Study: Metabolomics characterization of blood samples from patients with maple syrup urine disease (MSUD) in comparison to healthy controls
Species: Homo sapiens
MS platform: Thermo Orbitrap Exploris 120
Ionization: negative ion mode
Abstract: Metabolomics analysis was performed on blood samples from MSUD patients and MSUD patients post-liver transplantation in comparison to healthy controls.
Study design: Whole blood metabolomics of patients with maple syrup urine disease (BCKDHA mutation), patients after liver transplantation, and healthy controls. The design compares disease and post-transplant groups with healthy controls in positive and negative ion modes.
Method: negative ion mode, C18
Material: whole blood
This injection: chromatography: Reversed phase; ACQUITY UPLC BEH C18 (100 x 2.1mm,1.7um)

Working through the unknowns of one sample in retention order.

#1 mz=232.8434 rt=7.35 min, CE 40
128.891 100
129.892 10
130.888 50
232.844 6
Likely inorganic or metal-containing ion.

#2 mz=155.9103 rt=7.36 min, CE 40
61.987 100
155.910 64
Likely inorganic or metal-containing ion. This scan alone may not settle the call.

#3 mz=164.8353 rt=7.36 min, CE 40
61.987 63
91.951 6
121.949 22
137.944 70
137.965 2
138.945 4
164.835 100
Likely inorganic or metal-containing ion.

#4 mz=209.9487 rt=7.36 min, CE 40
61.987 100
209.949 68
Likely inorganic or metal-containing ion. This scan alone may not settle the call.

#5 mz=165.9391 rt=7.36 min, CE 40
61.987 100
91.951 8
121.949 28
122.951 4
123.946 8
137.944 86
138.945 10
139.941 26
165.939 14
Likely inorganic or metal-containing ion.

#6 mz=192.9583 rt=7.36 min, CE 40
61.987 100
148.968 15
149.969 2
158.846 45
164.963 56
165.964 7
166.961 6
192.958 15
Likely inorganic or metal-containing ion.

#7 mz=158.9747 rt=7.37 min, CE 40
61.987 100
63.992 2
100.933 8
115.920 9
Likely inorganic or metal-containing ion. The spectrum may be mixed.

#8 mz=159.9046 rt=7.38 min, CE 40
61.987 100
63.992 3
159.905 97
Likely inorganic or metal-containing ion.

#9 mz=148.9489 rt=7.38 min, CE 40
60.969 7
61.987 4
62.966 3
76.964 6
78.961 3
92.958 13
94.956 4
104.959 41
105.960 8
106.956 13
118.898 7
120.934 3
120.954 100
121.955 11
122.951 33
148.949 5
Likely inorganic or metal-containing ion.

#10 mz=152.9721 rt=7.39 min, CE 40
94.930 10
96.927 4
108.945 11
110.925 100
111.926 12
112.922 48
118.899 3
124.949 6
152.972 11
Likely inorganic or metal-containing ion.

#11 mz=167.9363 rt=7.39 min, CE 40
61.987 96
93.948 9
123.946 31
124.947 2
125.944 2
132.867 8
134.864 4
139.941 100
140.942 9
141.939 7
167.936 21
Likely inorganic or metal-containing ion.

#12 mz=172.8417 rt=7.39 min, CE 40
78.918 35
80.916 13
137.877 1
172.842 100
Likely inorganic or metal-containing ion. This scan alone may not settle the call.

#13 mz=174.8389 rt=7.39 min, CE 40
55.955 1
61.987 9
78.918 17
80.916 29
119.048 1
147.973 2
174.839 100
Likely inorganic or metal-containing ion.

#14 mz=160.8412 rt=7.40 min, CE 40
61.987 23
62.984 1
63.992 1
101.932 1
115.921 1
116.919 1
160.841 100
Likely inorganic or metal-containing ion.

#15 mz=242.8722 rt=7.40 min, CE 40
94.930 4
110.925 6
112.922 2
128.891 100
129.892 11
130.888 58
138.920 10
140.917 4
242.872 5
Likely inorganic or metal-containing ion.
